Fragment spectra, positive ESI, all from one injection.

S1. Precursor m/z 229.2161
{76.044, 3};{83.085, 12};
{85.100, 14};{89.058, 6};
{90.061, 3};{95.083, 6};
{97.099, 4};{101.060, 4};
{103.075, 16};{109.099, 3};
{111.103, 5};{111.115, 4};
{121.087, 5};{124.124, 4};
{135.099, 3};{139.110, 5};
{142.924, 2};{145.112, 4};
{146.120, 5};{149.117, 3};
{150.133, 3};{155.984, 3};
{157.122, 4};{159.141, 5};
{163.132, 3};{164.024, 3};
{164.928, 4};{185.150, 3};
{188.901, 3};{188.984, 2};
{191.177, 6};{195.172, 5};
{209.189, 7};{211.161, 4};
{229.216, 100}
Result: Ion formula C14H29O2+; adduct and structure open. Elutes at 414 s.

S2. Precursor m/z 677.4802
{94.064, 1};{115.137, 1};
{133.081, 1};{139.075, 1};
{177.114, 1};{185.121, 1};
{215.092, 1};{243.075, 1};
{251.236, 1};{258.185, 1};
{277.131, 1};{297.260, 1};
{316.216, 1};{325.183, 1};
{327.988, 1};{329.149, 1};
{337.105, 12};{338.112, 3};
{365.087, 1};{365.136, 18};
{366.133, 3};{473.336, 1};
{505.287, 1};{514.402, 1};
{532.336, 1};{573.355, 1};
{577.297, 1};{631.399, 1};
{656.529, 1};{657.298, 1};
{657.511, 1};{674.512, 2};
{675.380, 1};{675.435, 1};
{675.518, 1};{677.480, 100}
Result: Tentative composition C34H70NaO11+. Another ion of the same compound would help confirm this. Elutes at 416 s.

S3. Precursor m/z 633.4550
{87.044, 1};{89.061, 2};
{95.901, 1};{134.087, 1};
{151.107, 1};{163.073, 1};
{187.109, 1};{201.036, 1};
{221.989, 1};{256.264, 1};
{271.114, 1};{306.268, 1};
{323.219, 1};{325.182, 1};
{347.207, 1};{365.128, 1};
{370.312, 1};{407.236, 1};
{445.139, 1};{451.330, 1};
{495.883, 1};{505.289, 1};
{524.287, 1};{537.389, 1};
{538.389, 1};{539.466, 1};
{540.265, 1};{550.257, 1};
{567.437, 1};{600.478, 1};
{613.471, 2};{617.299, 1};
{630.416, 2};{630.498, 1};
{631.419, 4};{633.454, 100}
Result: Tentative composition C32H66NaO10+. Another ion of the same compound would help confirm this. Elutes at 419 s.

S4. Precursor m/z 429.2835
{79.053, 8} C6H7+;{82.026, 7};
{82.874, 12};{95.086, 7};
{99.040, 12};{101.056, 8};
{109.101, 12} C8H13+;{119.082, 7};
{123.083, 9};{123.122, 9};
{151.076, 40} C9H11O2+;{159.111, 9};
{179.069, 50} C10H11O3+;{187.072, 8};
{193.930, 8};{197.078, 14};
{199.151, 11};{207.066, 17};
{207.138, 12} C13H19O2+;{225.076, 100} C11H13O5+;
{226.080, 7};{227.209, 8};
{243.089, 26};{247.247, 13};
{253.138, 9};{259.143, 9};
{265.207, 7};{265.247, 8};
{281.138, 25};{299.144, 36};
{355.218, 13};{406.807, 8};
{411.321, 7};{411.360, 9};
{413.298, 10};{427.315, 28}
Result: Tentative composition C23H41O7+. (p = 0.60). Elutes at 419 s.

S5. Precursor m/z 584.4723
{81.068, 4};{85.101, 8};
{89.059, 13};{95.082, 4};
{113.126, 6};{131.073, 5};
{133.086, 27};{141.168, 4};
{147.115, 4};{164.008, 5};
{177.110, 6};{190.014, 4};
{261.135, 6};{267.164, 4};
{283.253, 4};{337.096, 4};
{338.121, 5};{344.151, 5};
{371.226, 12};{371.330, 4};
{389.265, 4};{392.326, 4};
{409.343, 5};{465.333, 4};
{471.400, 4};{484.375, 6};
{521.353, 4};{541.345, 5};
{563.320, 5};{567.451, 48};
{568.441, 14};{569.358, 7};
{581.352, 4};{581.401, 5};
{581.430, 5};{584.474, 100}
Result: Tentative composition C30H66NO9+. Elutes at 420 s.

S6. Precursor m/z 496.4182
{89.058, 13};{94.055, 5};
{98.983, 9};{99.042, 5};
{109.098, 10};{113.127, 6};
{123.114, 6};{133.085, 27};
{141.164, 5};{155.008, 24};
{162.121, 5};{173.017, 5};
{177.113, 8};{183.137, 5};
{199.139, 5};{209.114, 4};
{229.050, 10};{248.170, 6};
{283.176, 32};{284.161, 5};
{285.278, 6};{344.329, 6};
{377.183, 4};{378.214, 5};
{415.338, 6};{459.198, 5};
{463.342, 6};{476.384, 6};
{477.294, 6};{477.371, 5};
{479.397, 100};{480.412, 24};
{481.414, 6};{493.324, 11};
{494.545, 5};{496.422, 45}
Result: Tentative composition C26H58NO7+. A better scan would help confirm this. Elutes at 422 s.

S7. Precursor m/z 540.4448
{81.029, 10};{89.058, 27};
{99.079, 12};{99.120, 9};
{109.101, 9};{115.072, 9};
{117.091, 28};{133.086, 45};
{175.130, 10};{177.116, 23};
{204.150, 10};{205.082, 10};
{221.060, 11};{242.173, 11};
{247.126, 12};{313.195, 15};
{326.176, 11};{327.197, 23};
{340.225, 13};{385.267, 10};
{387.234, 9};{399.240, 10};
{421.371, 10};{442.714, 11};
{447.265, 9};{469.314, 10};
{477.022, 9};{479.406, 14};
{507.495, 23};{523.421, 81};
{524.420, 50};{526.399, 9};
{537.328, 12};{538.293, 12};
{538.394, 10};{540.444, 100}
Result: Tentative composition C28H62NO8+. Elutes at 422 s.

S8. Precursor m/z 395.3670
{81.068, 8};{83.084, 2};
{85.100, 3};{95.084, 3};
{97.099, 2};{105.068, 2};
{107.084, 2};{109.101, 2} C8H13+;
{111.116, 3} C8H15+;{117.069, 2} C9H9+;
{119.084, 2};{123.116, 2} C9H15+;
{125.131, 2} C9H17+;{131.084, 3};
{133.100, 10} C10H13+;{135.116, 2} C10H15+;
{137.132, 2} C10H17+;{143.086, 2} C11H11+;
{145.101, 13} C11H13+;{147.116, 7} C11H15+;
{149.129, 2};{157.101, 2} C12H13+;
{159.116, 11} C12H15+;{161.132, 3} C12H17+;
{173.132, 4} C13H17+;{185.133, 2} C14H17+;
{187.147, 2} C14H19+;{199.149, 3} C15H19+;
{201.164, 3} C15H21+;{213.162, 3} C16H21+;
{227.180, 1} C17H23+;{241.194, 3} C18H25+;
{255.210, 3} C19H27+;{275.274, 2} C20H35+;
{289.288, 2} C21H37+;{395.367, 100} C29H47+ precursor
Result: Tentative composition C29H47+. Class: Steroids and steroid derivatives. (p = 0.88). Elutes at 423 s.
Ranked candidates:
  Ikshusterol, CCC(CCC(C)C1CCC2C3C(O)C=C4CC(O)CCC4(C)C3CCC12C)C(C)C as [M+H-2H2O]+: 0.19
  Stigmast-4-ene-3,6-diol, CCC(CCC(C)C1CCC2C3CC(O)C4=CC(O)CCC4(C)C3CCC12C)C(C)C as [M+H-2H2O]+: 0.04
  CCC(CCC(C)C1CCC2C3C=CC4=CC=CCC4(C)C3CCC12C)C(C)C as [M+H]+: 0.04
  not listed: 0.73

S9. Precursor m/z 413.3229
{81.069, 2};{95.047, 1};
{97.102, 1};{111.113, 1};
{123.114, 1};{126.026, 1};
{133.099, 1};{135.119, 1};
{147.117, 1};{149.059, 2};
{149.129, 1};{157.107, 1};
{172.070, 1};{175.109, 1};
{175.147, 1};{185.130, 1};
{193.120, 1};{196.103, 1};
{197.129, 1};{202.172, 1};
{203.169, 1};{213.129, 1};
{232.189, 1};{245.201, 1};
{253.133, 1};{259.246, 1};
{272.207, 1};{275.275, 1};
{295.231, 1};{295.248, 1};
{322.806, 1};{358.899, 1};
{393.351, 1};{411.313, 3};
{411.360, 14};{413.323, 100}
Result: Low-mass fragments fit 172.070 C6H10N3O3+, 147.117 C11H15+, 81.069 C6H9+. Elutes at 424 s.

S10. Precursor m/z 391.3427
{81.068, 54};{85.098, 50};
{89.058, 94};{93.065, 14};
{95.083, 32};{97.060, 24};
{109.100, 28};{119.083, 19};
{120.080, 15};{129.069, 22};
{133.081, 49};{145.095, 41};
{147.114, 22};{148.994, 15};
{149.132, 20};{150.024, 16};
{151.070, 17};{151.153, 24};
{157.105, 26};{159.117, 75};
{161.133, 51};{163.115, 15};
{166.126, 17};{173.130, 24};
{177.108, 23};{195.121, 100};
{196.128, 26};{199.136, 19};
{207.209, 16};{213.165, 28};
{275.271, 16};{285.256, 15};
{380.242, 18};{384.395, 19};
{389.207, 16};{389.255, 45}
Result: Low-mass fragments fit 159.117 C12H15+, 149.132 C11H17+, 120.080 C8H10N+, 109.100 C8H13+. Elutes at 425 s.

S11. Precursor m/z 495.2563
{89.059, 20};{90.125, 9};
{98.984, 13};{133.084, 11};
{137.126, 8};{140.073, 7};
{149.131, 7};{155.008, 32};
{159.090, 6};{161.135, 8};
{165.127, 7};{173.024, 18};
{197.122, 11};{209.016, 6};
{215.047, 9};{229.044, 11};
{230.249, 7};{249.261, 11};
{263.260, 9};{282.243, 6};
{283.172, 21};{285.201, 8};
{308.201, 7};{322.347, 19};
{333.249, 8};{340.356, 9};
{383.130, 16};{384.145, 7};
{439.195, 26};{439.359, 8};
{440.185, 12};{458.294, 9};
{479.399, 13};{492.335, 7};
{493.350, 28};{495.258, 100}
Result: Neutral losses: C4H8 to 439.195. Low-mass fragments fit 89.059 C4H9O2+. Often a marker: 89.059 (polyethylene glycol unit); isomers are possible. Elutes at 425 s.

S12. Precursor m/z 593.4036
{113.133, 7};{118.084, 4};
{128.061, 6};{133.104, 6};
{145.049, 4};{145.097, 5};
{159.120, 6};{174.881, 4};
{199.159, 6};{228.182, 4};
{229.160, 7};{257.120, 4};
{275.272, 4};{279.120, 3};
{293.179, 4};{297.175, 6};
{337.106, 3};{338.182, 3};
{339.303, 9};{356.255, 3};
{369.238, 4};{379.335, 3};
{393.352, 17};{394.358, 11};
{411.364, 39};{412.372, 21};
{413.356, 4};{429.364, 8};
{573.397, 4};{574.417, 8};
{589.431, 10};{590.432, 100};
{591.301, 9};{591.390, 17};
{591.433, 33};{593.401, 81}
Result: Low-mass fragments fit 145.097 C6H13N2O2+, 113.133 C8H17+. Elutes at 426 s.

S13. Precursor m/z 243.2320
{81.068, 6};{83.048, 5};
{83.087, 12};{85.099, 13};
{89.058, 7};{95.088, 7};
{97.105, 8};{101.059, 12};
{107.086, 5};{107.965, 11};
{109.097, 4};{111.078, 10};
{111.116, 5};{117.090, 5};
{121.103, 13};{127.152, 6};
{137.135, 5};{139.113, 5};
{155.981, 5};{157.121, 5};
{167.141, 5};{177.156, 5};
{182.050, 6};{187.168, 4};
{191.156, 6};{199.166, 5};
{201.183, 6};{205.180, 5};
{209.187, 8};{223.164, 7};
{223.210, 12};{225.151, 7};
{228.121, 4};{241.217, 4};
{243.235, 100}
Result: Tentative composition C15H31O2+. Elutes at 427 s.

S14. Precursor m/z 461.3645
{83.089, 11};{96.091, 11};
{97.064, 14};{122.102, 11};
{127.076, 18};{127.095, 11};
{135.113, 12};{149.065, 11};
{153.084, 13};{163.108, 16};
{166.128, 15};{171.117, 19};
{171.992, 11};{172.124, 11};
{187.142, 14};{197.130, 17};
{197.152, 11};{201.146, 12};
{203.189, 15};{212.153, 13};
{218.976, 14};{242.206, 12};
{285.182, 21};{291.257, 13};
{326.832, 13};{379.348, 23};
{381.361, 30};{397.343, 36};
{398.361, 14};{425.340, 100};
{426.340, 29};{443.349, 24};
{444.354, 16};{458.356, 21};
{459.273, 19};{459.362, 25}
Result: Ion formula C29H49O4+; adduct and structure open. A better scan would help confirm this. Elutes at 427 s.

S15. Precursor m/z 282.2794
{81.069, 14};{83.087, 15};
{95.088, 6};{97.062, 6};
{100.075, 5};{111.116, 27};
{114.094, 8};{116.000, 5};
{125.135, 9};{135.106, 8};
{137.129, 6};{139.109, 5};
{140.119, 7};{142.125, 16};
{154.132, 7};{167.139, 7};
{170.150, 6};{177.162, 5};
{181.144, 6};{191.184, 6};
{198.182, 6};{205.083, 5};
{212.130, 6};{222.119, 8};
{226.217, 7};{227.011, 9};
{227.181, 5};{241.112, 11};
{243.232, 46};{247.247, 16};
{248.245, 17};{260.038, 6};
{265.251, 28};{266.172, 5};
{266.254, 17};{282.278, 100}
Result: Ion formula C18H36NO+; adduct and structure open. Elutes at 428 s.

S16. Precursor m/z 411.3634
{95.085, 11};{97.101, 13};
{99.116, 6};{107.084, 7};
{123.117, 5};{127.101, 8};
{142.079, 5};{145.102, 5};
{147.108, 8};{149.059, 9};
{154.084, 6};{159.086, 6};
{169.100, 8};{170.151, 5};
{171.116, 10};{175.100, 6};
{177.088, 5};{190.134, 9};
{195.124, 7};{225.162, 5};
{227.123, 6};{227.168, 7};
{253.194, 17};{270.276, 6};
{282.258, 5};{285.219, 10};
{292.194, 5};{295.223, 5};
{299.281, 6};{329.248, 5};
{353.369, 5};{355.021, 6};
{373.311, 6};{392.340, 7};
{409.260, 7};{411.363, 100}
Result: Tentative composition C29H47O+. A better scan would help confirm this. Elutes at 428 s.

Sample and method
Sample origin: Homo sapiens
MS platform: maXis
This injection: material: feces
Data set: Danone fermentation study
MassIVE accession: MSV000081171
